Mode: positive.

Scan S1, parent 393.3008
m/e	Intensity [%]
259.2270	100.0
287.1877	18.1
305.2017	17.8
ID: Best ion formula, uncertain: C24H41O4+. It comes off at 9.7 min.
Structure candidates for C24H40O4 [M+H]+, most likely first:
- Deoxycholic acid, CC(CCC(=O)O)C1CCC2C3CCC4CC(O)CCC4(C)C3CC(O)C12C, p=16%
- none of these, p=84%

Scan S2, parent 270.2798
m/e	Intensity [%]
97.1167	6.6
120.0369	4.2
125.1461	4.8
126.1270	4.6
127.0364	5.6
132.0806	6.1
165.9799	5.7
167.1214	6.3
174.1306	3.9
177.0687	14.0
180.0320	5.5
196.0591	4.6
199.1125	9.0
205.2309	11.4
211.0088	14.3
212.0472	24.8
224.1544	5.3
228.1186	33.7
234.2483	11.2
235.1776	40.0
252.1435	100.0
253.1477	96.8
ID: Best ion formula, uncertain: C17H36NO+. This scan alone may not settle the call. Much of the strong signal is not assigned to this ion. It comes off at 9.9 min.

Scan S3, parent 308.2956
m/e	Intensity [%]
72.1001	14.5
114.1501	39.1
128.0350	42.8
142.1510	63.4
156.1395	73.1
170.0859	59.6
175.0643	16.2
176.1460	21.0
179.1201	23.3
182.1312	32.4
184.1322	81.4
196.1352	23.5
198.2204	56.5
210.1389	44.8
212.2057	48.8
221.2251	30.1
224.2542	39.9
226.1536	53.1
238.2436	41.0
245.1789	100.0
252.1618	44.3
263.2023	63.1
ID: Best ion formula, uncertain: C20H38NO+. Much of the strong signal is not assigned to this ion. It comes off at 9.9 min.

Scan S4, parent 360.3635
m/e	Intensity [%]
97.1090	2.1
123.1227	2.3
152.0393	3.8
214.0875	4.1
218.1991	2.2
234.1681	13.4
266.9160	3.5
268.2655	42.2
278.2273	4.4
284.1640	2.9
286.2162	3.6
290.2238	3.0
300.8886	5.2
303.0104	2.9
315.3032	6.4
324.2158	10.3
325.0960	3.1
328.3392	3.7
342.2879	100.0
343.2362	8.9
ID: Best ion formula, uncertain: C25H46N+. This scan alone may not settle the call. Much of the strong signal is not assigned to this ion. It comes off at 9.7 min.

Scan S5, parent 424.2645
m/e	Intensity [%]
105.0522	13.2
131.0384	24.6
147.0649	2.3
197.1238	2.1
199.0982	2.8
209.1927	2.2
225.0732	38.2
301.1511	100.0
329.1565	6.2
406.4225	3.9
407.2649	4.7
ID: The ion is C30H34NO+. This scan alone may not settle the call. Much of the strong signal is not assigned to this ion. It comes off at 9.8 min.

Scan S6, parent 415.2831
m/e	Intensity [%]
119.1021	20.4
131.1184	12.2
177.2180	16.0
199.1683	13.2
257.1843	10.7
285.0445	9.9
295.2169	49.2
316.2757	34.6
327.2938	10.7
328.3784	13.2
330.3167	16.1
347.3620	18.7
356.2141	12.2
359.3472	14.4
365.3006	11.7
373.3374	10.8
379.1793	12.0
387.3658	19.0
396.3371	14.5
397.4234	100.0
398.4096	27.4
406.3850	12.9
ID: Best ion formula, uncertain: C24H40NaO4+. Another ion of the same compound would help confirm this. Much of the strong signal is not assigned to this ion. It comes off at 9.8 min.

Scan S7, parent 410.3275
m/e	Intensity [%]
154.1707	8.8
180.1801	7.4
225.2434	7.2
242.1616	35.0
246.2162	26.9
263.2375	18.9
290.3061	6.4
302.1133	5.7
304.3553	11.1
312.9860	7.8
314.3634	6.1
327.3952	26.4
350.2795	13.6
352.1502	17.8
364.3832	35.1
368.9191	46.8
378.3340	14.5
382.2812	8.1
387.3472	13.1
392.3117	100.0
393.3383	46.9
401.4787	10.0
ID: Best ion formula, uncertain: C24H44NO4+. Much of the strong signal is not assigned to this ion. It comes off at 9.8 min.

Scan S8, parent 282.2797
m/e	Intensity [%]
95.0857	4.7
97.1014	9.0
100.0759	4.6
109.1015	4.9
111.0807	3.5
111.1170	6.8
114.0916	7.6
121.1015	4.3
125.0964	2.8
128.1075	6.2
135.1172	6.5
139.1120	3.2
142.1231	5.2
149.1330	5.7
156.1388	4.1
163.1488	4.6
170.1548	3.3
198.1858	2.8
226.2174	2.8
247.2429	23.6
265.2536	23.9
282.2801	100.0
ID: Precursor loses NH3 to 265.2536, H2O + NH3 to 247.2429, C4H8 to 226.2174. Peaks explained: 265.2536 C18H33O+, 247.2429 C18H31+, 114.0916 C6H12NO+, 97.1014 C7H13+. Tentatively the lipid FA 18:1 amide (C18H35NO, [M+H]+). It comes off at 10.0 min.

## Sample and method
Species: Homo sapiens
Acquired on: LTQ Orbitrap Velos
This injection: treatment: mock infection; material: cells; strain: HEK293T-ACE2
Study: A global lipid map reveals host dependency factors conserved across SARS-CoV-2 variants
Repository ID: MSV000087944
